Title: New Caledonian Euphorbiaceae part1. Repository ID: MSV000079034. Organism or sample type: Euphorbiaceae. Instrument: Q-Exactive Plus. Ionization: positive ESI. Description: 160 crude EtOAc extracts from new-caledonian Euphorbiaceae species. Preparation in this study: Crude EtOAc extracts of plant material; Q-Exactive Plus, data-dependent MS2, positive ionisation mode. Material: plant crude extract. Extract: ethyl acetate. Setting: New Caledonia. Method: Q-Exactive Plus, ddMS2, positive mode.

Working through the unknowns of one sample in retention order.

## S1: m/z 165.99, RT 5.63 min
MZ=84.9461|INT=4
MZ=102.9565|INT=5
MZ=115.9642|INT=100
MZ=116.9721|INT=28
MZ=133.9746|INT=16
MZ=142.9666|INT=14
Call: Likely inorganic or metal-containing ion. Estimated probability 0.80.

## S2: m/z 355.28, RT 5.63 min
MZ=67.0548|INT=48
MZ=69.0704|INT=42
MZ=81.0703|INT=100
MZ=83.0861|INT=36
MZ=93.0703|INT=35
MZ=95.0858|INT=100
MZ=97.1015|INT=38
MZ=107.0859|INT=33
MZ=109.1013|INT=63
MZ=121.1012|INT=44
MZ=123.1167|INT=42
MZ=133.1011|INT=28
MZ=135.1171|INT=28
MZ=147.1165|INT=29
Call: Small ions: 109.1013 C8H13+, 107.0859 C8H11+, 97.1015 C7H13+, 95.0858 C7H11+, 93.0703 C7H9+, 83.0861 C6H11+, 81.0703 C6H9+, 69.0704 C5H9+, 67.0548 C5H7+.

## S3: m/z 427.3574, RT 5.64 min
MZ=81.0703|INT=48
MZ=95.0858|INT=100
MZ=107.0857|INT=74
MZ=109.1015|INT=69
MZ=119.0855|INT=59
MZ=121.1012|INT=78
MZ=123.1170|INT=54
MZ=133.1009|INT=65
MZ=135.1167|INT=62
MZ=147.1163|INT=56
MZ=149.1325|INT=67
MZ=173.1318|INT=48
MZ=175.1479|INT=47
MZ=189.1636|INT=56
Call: Small ions: 149.1325 C11H17+, 119.0855 C9H11+, 109.1015 C8H13+, 107.0857 C8H11+, 95.0858 C7H11+, 81.0703 C6H9+.

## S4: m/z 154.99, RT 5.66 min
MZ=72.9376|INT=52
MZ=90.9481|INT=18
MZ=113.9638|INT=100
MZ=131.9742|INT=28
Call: Likely inorganic or metal-containing ion. Estimated probability 0.80.

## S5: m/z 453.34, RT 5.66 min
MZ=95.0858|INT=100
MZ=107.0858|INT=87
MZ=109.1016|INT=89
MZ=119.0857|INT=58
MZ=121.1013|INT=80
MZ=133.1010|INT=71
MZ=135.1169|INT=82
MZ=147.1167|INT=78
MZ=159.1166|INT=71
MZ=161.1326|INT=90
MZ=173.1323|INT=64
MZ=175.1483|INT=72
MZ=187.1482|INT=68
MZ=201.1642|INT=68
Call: Small ions: 173.1323 C13H17+, 161.1326 C12H17+, 119.0857 C9H11+, 109.1016 C8H13+, 107.0858 C8H11+, 95.0858 C7H11+.

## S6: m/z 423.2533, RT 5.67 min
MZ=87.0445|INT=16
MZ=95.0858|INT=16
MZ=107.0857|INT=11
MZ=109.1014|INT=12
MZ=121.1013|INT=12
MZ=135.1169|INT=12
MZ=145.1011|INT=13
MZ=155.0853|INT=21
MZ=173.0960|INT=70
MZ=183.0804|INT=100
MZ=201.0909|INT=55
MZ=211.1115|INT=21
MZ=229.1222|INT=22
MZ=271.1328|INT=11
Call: Small ions: 155.0853 C12H11+, 109.1014 C8H13+, 107.0857 C8H11+, 95.0858 C7H11+, 87.0445 C4H7O2+.

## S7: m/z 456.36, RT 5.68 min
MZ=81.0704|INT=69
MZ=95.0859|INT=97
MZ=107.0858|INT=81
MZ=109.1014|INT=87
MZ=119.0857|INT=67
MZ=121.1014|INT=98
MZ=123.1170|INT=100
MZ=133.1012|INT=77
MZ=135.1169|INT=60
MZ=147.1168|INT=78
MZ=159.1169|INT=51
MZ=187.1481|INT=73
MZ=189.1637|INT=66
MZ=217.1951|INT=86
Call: Small ions: 119.0857 C9H11+, 109.1014 C8H13+, 107.0858 C8H11+, 95.0859 C7H11+, 81.0704 C6H9+.

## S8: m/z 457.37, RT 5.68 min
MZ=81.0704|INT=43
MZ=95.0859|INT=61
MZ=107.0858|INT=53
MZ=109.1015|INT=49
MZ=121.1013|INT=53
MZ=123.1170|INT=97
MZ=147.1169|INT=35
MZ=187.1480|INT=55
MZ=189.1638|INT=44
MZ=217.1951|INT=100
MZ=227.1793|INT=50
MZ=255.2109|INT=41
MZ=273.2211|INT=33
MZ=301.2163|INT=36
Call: Small ions: 109.1015 C8H13+, 107.0858 C8H11+, 95.0859 C7H11+, 81.0704 C6H9+.
